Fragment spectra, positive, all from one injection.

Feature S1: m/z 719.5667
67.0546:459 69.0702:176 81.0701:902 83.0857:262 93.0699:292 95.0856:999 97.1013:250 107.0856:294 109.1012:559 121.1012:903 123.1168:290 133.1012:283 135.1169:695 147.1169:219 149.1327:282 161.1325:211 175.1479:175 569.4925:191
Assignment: Tentative formulas, best first: C40H79O10+ (100% of fragment height). Top candidate: [M+H]+ of C40H78O10. If C40H79O10+: fragments: 569.4925 C38H65O3+, 175.1479 C13H19+, 161.1325 C12H17+, 149.1327 C11H17+, 147.1169 C11H15+, 123.1168 C9H15+, 109.1012 C8H13+, 107.0856 C8H11+, 97.1013 C7H13+, 95.0856 C7H11+, 93.0699 C7H9+, 83.0857 C6H11+, 81.0701 C6H9+, 69.0702 C5H9+, 67.0546 C5H7+. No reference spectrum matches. Retention 328 s.

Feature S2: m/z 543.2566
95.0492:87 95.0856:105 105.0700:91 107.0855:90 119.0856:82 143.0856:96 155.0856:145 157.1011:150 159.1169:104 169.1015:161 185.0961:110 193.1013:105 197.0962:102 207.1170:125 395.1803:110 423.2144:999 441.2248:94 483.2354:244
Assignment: Tentative composition C28H40NaO9+. Likely class: Prenol lipids. Estimated probability 0.83. Retention 314 s.
Peak assignments: 95.0492 C6H7O+ | 95.0856 C7H11+ | 105.0700 C8H9+ | 107.0855 C8H11+ | 119.0856 C9H11+ | 143.0856 C11H11+ | 155.0856 C12H11+ | 157.1011 C12H13+ | 169.1015 C13H13+ | 185.0961 C13H13O+ | 193.1013 C15H13+ | 197.0962 C14H13O+ | 207.1170 C16H15+ | 423.2144 C24H32NaO5+ | 441.2248 C24H34NaO6+ | 483.2354 C26H36NaO7+ (loss of C2H4O2)

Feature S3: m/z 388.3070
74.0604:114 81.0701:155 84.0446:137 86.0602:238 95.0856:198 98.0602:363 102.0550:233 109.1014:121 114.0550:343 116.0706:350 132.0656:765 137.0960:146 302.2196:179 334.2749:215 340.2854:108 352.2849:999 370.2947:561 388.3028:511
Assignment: Losses from the precursor: 2 H2O to 352.2849, 3 H2O to 334.2749. Fragments with one fitting formula: 137.0960 C9H13O+, 132.0656 C5H10NO3+, 116.0706 C5H10NO2+, 114.0550 C5H8NO2+, 109.1014 C8H13+, 102.0550 C4H8NO2+, 98.0602 C5H8NO+, 95.0856 C7H11+, 86.0602 C4H8NO+, 84.0446 C4H6NO+, 81.0701 C6H9+, 74.0604 C3H8NO+. Formula: undetermined. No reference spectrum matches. Retention 326 s.

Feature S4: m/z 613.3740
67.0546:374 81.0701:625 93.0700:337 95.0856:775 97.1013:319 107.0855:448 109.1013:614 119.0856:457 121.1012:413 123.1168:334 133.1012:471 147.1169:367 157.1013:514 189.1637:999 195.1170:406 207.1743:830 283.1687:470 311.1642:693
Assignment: Tentative composition C36H53O8+. Estimated probability 0.68. Retention 310 s.
Possible structures for C36H52O8 [M+H]+ (probability): 0.11 Nemadectin, CC1=CCC2CC(CC3(CC(O)C(C)C(C(C)=CC(C)C)O3)O2)OC(=O)C2C=C(C)C(O)C3OCC(=CC=CC(C)C1)C23O | 0.89 something else
Peak assignments: 67.0546 C5H7+ | 81.0701 C6H9+ | 93.0700 C7H9+ | 95.0856 C7H11+ | 97.1013 C7H13+ | 107.0855 C8H11+ | 109.1013 C8H13+ | 119.0856 C9H11+ | 123.1168 C9H15+ | 147.1169 C11H15+ | 157.1013 C12H13+ | 189.1637 C14H21+ | 195.1170 C15H15+ | 207.1743 C14H23O+ | 283.1687 C19H23O2+ | 311.1642 C20H23O3+

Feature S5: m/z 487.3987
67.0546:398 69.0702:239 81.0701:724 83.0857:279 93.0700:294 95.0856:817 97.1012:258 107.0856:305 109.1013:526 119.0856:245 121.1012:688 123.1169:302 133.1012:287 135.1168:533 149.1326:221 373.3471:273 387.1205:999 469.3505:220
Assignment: Tentative composition C28H55O6+. This ion alone may not settle the call. Estimated probability 0.85. Retention 306 s.
Peak assignments: 67.0546 C5H7+ | 69.0702 C5H9+ | 81.0701 C6H9+ | 83.0857 C6H11+ | 93.0700 C7H9+ | 95.0856 C7H11+ | 97.1012 C7H13+ | 107.0856 C8H11+ | 109.1013 C8H13+ | 119.0856 C9H11+ | 123.1169 C9H15+ | 149.1326 C11H17+ | 373.3471 C26H45O+

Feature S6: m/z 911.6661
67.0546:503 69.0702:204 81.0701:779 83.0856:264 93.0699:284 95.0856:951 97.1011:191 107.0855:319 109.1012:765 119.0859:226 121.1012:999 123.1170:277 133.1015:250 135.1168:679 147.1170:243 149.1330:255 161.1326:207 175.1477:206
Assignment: Fragments with one fitting formula: 161.1326 C12H17+, 149.1330 C11H17+, 147.1170 C11H15+, 123.1170 C9H15+, 119.0859 C9H11+, 109.1012 C8H13+, 107.0855 C8H11+, 97.1011 C7H13+, 95.0856 C7H11+, 93.0699 C7H9+, 83.0856 C6H11+, 81.0701 C6H9+, 69.0702 C5H9+, 67.0546 C5H7+. Formula: undetermined. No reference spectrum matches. Retention 301 s.

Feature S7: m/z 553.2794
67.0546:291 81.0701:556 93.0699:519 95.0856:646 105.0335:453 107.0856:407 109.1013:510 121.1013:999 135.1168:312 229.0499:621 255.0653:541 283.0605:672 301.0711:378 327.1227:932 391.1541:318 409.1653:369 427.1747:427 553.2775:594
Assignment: Tentative composition C32H41O8+. Estimated probability 0.59. Retention 319 s.
Peak assignments: 67.0546 C5H7+ | 81.0701 C6H9+ | 93.0699 C7H9+ | 95.0856 C7H11+ | 105.0335 C7H5O+ | 107.0856 C8H11+ | 109.1013 C8H13+ | 229.0499 C13H9O4+ | 255.0653 C15H11O4+ | 283.0605 C16H11O5+ | 301.0711 C16H13O6+ | 327.1227 C19H19O5+ | 391.1541 C24H23O5+ | 409.1653 C24H25O6+ | 427.1747 C24H27O7+ | 553.2775 precursor

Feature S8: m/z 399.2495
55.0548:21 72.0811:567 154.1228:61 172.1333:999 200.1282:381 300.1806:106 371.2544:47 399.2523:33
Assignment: Ion C20H35N2O6+, likely [M+H]+ of C20H34N2O6; structure open. Likely class: Peptidomimetics. Estimated probability 0.79. Retention 316 s.
Possible structures (probability): 0.15 CC(C)C1NC(=O)C(C(C)C)OC(=O)C(C(C)C)NC(=O)C(C(C)C)OC1=O as [M+H]+ (in silico) | 0.03 3,6-di(propan-2-yl)morpholine-2,5-dione, CC(C)C1NC(=O)C(C(C)C)OC1=O as [2M+H]+ | 0.82 something else
Peak assignments: 72.0811 C4H10N+ | 154.1228 C9H16NO+ | 172.1333 C9H18NO2+ | 200.1282 C10H18NO3+ | 300.1806 C15H26NO5+ (loss of C5H9NO) | 371.2544 C19H35N2O5+ (loss of CO) | 399.2523 precursor

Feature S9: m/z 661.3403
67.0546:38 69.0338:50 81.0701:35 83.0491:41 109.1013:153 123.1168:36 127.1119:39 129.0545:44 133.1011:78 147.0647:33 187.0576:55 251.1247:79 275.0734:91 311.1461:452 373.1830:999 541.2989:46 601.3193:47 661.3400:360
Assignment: Fragments with one fitting formula: 109.1013 C8H13+, 69.0338 C4H5O+. Tentative formulas, best first: C30H54NaO14+ (97% of fragment height). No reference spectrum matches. Retention 335 s.

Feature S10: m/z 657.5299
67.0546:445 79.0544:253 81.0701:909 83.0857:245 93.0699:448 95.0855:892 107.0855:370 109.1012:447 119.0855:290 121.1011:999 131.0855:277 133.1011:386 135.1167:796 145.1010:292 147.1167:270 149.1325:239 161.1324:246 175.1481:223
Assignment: Tentative composition C38H73O8+. This ion alone may not settle the call. Estimated probability 0.51. Retention 330 s.
Peak assignments: 67.0546 C5H7+ | 79.0544 C6H7+ | 81.0701 C6H9+ | 83.0857 C6H11+ | 93.0699 C7H9+ | 95.0855 C7H11+ | 107.0855 C8H11+ | 109.1012 C8H13+ | 119.0855 C9H11+ | 131.0855 C10H11+ | 147.1167 C11H15+ | 149.1325 C11H17+ | 161.1324 C12H17+ | 175.1481 C13H19+

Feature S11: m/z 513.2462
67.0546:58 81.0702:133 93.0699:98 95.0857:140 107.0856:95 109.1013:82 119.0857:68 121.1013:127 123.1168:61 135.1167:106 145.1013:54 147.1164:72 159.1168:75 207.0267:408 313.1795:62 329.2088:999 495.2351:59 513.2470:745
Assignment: Tentative composition C27H38NaO8+. Estimated probability 0.81. Retention 322 s.
Peak assignments: 67.0546 C5H7+ | 81.0702 C6H9+ | 93.0699 C7H9+ | 95.0857 C7H11+ | 107.0856 C8H11+ | 109.1013 C8H13+ | 119.0857 C9H11+ | 123.1168 C9H15+ | 147.1164 C11H15+ | 207.0267 C8H8NaO5+ | 313.1795 C20H25O3+ | 329.2088 C19H30NaO3+ | 495.2351 C27H36NaO7+ (loss of H2O) | 513.2470 precursor

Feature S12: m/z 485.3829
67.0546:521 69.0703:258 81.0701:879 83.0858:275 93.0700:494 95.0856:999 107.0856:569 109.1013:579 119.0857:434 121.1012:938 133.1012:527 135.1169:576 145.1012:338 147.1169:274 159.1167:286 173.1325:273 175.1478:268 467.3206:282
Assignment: Tentative formulas, best first: C28H53O6+ (96% of fragment height). Top candidate: [M+H]+ of C28H52O6. If C28H53O6+: assigned ions: 175.1478 C13H19+, 173.1325 C13H17+, 147.1169 C11H15+, 119.0857 C9H11+, 109.1013 C8H13+, 107.0856 C8H11+, 95.0856 C7H11+, 93.0700 C7H9+, 83.0858 C6H11+, 81.0701 C6H9+, 69.0703 C5H9+, 67.0546 C5H7+. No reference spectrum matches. Retention 316 s.

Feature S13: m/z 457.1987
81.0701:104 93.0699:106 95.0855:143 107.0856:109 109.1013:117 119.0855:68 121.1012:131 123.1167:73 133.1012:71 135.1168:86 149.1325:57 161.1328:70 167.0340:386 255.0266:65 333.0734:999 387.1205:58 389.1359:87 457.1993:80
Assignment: Tentative composition C27H30NaO5+. This ion alone may not settle the call. Estimated probability 0.74. Retention 323 s.
Peak assignments: 81.0701 C6H9+ | 93.0699 C7H9+ | 95.0855 C7H11+ | 107.0856 C8H11+ | 109.1013 C8H13+ | 119.0855 C9H11+ | 123.1167 C9H15+ | 149.1325 C11H17+ | 161.1328 C12H17+ | 167.0340 C8H7O4+ | 255.0266 C12H8NaO5+ | 333.0734 C18H14NaO5+ | 387.1205 C22H20NaO5+ (loss of C5H10) | 389.1359 C22H22NaO5+ (loss of C5H8) | 457.1993 precursor

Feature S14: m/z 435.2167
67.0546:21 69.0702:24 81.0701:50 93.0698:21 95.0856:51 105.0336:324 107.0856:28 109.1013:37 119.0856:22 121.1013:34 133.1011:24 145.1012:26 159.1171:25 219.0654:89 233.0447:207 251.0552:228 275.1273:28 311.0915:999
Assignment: Tentative composition C27H31O5+. Estimated probability 0.76. Retention 321 s.
Peak assignments: 81.0701 C6H9+ | 95.0856 C7H11+ | 105.0336 C7H5O+ | 219.0654 C12H11O4+ | 233.0447 C12H9O5+ | 311.0915 C18H15O5+

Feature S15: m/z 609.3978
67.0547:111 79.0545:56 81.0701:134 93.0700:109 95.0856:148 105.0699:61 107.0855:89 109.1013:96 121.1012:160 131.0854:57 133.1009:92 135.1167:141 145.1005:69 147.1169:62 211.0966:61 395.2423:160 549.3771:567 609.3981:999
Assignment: Tentative composition C32H58NaO9+. Estimated probability 0.59. Retention 317 s.
Peak assignments: 67.0547 C5H7+ | 79.0545 C6H7+ | 81.0701 C6H9+ | 93.0700 C7H9+ | 95.0856 C7H11+ | 105.0699 C8H9+ | 107.0855 C8H11+ | 109.1013 C8H13+ | 131.0854 C10H11+ | 147.1169 C11H15+ | 211.0966 C11H15O4+ | 395.2423 C22H35O6+ | 549.3771 C30H54NaO7+ (loss of C2H4O2) | 609.3981 precursor

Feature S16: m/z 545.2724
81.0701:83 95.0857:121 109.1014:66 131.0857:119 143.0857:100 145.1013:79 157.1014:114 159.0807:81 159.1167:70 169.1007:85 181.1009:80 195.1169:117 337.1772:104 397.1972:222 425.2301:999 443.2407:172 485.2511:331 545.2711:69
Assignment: Tentative composition C28H42NaO9+. Estimated probability 0.88. Retention 321 s.
Possible structures for C28H42O9 [M+Na]+ (probability): 0.14 Ivain Ii, CC(=O)OCC12C(OC(C)=O)CC(C)C(C)(C3CC4CCOC4O3)C1CCC(OC(=O)C(C)C)C21CO1 | 0.04 CC(=O)OC1CCC(C)(OC(C)=O)C2OC(C=C1C)C1C2C(C(C)C)CC(OC(C)=O)C1(C)OC(C)=O | 0.04 C=C1CC2OC(C3C(C(C)C)CC(OC(C)=O)C(O)(CC(C)=O)C23)C(C)(OC(C)=O)CCC1OC(C)=O | 0.78 something else
Peak assignments: 81.0701 C6H9+ | 95.0857 C7H11+ | 109.1014 C8H13+ | 131.0857 C10H11+ | 143.0857 C11H11+ | 157.1014 C12H13+ | 159.0807 C11H11O+ | 169.1007 C13H13+ | 181.1009 C14H13+ | 195.1169 C15H15+ | 337.1772 C20H26NaO3+ | 425.2301 C24H34NaO5+ | 443.2407 C24H36NaO6+ | 485.2511 C26H38NaO7+ (loss of C2H4O2) | 545.2711 precursor

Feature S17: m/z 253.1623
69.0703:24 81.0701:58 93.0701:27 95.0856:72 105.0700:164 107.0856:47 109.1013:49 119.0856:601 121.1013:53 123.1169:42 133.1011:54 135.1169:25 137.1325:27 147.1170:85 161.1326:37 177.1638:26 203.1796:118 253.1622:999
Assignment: Tentative composition C15H25OS+. A better scan would help confirm this. Estimated probability 0.83. Retention 324 s.
Peak assignments: 81.0701 C6H9+ | 93.0701 C7H9+ | 95.0856 C7H11+ | 105.0700 C8H9+ | 107.0856 C8H11+ | 109.1013 C8H13+ | 119.0856 C9H11+ | 123.1169 C9H15+ | 137.1325 C10H17+ | 147.1170 C11H15+ | 161.1326 C12H17+ (loss of C3H8OS) | 177.1638 C13H21+ (loss of C2H4OS) | 203.1796 C15H23+ (loss of H2OS) | 253.1622 precursor

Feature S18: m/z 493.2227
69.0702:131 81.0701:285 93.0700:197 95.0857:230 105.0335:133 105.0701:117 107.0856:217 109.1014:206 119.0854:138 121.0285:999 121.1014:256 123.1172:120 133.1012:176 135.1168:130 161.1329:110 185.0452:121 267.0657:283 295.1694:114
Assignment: Tentative formulas, best first: C29H33O7+ (96% of fragment height). If C29H33O7+: peaks explained: 295.1694 C20H23O2+, 267.0657 C16H11O4+, 185.0452 C8H9O5+, 161.1329 C12H17+, 123.1172 C9H15+, 121.0285 C7H5O2+, 119.0854 C9H11+, 109.1014 C8H13+, 107.0856 C8H11+, 105.0701 C8H9+, 105.0335 C7H5O+, 95.0857 C7H11+, 93.0700 C7H9+, 81.0701 C6H9+, 69.0702 C5H9+. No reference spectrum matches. Retention 325 s.

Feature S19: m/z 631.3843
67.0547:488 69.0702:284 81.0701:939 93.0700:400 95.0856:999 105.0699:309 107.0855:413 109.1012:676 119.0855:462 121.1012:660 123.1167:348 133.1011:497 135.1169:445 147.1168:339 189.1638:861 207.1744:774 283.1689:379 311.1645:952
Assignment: Tentative composition C36H55O9+. Estimated probability 0.85. Retention 309 s.
Peak assignments: 67.0547 C5H7+ | 69.0702 C5H9+ | 81.0701 C6H9+ | 93.0700 C7H9+ | 95.0856 C7H11+ | 105.0699 C8H9+ | 107.0855 C8H11+ | 109.1012 C8H13+ | 119.0855 C9H11+ | 123.1167 C9H15+ | 147.1168 C11H15+ | 189.1638 C14H21+ | 207.1744 C14H23O+ | 283.1689 C19H23O2+ | 311.1645 C20H23O3+

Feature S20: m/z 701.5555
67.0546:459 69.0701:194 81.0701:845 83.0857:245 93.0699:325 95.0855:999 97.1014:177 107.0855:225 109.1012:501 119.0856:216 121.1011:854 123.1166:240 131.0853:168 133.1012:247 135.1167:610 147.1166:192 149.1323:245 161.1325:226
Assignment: Tentative formulas, best first: C40H77O9+ (100% of fragment height). Top candidate: [M+H]+ of C40H76O9. If C40H77O9+: fragments: 161.1325 C12H17+, 149.1323 C11H17+, 147.1166 C11H15+, 131.0853 C10H11+, 123.1166 C9H15+, 119.0856 C9H11+, 109.1012 C8H13+, 107.0855 C8H11+, 97.1014 C7H13+, 95.0855 C7H11+, 93.0699 C7H9+, 83.0857 C6H11+, 81.0701 C6H9+, 69.0701 C5H9+, 67.0546 C5H7+. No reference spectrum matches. Retention 297 s.

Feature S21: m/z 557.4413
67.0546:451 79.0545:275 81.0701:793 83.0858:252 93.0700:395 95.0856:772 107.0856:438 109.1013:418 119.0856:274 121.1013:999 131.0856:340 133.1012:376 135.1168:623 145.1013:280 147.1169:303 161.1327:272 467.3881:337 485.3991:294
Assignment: Ion C32H61O7+, likely [M+H]+ of C32H60O7; structure open. Estimated probability 0.89. Retention 314 s.
Peak assignments: 67.0546 C5H7+ | 79.0545 C6H7+ | 81.0701 C6H9+ | 83.0858 C6H11+ | 93.0700 C7H9+ | 95.0856 C7H11+ | 107.0856 C8H11+ | 109.1013 C8H13+ | 119.0856 C9H11+ | 131.0856 C10H11+ | 147.1169 C11H15+ | 161.1327 C12H17+ | 467.3881 C32H51O2+ (loss of H10O5) | 485.3991 C32H53O3+ (loss of H8O4)

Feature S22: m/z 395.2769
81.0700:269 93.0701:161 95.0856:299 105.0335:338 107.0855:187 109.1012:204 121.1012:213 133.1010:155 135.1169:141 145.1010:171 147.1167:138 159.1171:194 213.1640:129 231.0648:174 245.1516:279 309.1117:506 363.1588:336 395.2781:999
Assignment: Fragments with one fitting formula: 147.1167 C11H15+, 109.1012 C8H13+, 107.0855 C8H11+, 95.0856 C7H11+, 93.0701 C7H9+, 81.0700 C6H9+. Formula: undetermined. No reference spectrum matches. Retention 333 s.

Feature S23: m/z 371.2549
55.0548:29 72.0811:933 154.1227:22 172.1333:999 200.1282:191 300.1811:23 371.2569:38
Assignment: Fragments with one fitting formula: 172.1333 C9H18NO2+, 72.0811 C4H10N+. Tentative formulas, best first: C19H35N2O5+ (95% of fragment height). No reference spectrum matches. Retention 316 s.

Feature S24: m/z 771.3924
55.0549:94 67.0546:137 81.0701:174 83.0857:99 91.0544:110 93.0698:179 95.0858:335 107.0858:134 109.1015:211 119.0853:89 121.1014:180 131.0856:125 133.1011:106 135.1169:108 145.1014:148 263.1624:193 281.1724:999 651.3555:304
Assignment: Fragments with one fitting formula: 131.0856 C10H11+, 119.0853 C9H11+, 109.1015 C8H13+, 107.0858 C8H11+, 95.0858 C7H11+, 93.0698 C7H9+, 91.0544 C7H7+, 83.0857 C6H11+, 81.0701 C6H9+, 67.0546 C5H7+. Formula: undetermined. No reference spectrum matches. Retention 322 s.

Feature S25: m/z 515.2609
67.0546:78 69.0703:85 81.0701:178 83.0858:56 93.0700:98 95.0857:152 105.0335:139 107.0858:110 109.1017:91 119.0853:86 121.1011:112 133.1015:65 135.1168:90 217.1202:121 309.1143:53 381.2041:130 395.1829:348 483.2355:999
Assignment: Tentative composition C27H40NaO8+. Estimated probability 0.82. Retention 335 s.
Peak assignments: 67.0546 C5H7+ | 69.0703 C5H9+ | 81.0701 C6H9+ | 83.0858 C6H11+ | 93.0700 C7H9+ | 95.0857 C7H11+ | 105.0335 C7H5O+ | 107.0858 C8H11+ | 109.1017 C8H13+ | 119.0853 C9H11+ | 217.1202 C12H18NaO2+ | 381.2041 C22H30NaO4+ | 395.1829 C22H28NaO5+ | 483.2355 C26H36NaO7+ (loss of CH4O)

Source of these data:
Source given for the study: environmental samples
MS platform: Q Exactive
Method: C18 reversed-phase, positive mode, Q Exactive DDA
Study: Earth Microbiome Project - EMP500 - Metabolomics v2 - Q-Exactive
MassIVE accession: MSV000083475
